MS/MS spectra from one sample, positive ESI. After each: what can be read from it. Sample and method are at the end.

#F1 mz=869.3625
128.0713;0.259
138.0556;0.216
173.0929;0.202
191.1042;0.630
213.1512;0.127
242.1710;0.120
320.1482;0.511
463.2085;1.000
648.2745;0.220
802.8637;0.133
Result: [M+H]+ of C34H56N6O20; probably (NAG)(NAM)-Aem, CC(=O)NC1C(OC2C(CO)OC(O)C(NC(C)=O)C2OC(C)C(=O)NC(C)C(=O)NC(CCC(=O)NC(CCCC(N)C(=O)O)C(=O)O)C(=O)O)OC(CO)C(O)C1O or a near isomer. Estimated probability 0.87. It comes off at 1.2 min.
Candidates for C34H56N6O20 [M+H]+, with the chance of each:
  (NAG)(NAM)-Aem, CC(=O)NC1C(OC2C(CO)OC(O)C(NC(C)=O)C2OC(C)C(=O)NC(C)C(=O)NC(CCC(=O)NC(CCCC(N)C(=O)O)C(=O)O)C(=O)O)OC(CO)C(O)C1O 0.24
  CC(=O)NC1C(OC2C(CO)OC(O)C(NC(C)=O)C2OC(C)C(=O)NC(C)C(=O)NC(CCC(=O)O)C(=O)NC(CCCC(N)C(=O)O)C(=O)O)OC(CO)C(O)C1O 0.03
  something else 0.73
Assigned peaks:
  648.2745: C31H42N3O12+
  320.1482: C17H22NO5+
  213.1512: C15H19N+•
  191.1042: C8H11N6+
  138.0556: C7H8NO2+
  128.0713: C6H10NO2+

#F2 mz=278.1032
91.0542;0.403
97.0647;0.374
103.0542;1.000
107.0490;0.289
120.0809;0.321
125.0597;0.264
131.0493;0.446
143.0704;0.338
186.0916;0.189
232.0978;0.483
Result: Ion C14H16NO5+, likely [M+H]+ of C14H15NO5; structure open. Estimated probability 0.90. It comes off at 2.9 min.
Candidates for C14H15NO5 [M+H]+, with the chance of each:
  O=C(O)C1CC(=O)N(C(Cc2ccccc2)C(=O)O)C1 0.10
  O=C(O)C1CCC(=O)N1C(Cc1ccccc1)C(=O)O (in silico) 0.10
  something else 0.80
Assigned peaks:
  186.0916: C12H12NO+ loss of C2H4O4
  143.0704: C7H11O3+
  131.0493: C9H7O+
  125.0597: C7H9O2+
  120.0809: C8H10N+
  107.0490: C7H7O+
  103.0542: C8H7+
  97.0647: C6H9O+
  91.0542: C7H7+

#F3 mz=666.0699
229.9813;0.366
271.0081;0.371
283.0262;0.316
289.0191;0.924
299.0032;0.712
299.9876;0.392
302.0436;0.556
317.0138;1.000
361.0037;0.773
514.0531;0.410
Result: No confident match or formula. It comes off at 1.1 min.

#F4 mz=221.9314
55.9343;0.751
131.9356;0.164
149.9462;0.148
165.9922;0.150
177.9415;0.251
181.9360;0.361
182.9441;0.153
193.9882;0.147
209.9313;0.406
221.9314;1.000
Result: Likely inorganic or metal-containing ion. Estimated probability 0.80. It comes off at 0.7 min.

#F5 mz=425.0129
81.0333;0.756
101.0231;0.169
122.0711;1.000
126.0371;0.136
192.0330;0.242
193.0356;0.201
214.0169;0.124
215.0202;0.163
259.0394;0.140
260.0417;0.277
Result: Ion formula probably C10H16N2NaO11P2+. Estimated probability 0.90. It comes off at 0.9 min.
Assigned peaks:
  81.0333: C5H5O+

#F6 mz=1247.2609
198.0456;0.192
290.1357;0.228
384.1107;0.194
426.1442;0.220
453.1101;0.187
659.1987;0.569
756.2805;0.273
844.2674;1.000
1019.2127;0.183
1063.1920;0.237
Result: No confident match or formula. It comes off at 0.9 min.

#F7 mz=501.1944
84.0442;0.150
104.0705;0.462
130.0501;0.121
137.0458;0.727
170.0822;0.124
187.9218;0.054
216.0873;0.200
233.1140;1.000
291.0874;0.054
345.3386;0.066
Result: Low-mass fragments fit 137.0458 C5H5N4O+, 130.0501 C5H8NO3+, 104.0705 C4H10NO2+, 84.0442 C4H6NO+. It comes off at 1.2 min.

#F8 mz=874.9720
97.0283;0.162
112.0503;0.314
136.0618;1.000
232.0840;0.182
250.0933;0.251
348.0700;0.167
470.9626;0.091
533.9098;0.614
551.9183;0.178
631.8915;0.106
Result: Low-mass fragments fit 136.0618 C5H6N5+, 112.0503 C4H6N3O+, 97.0283 C5H5O2+. It comes off at 1.0 min.

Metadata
Organism: Escherichia coli
Acquired on: Orbitrap ID-X
Method: Orbitrap ID-X LC-MS/MS
Extract: methanol pellet extraction
Data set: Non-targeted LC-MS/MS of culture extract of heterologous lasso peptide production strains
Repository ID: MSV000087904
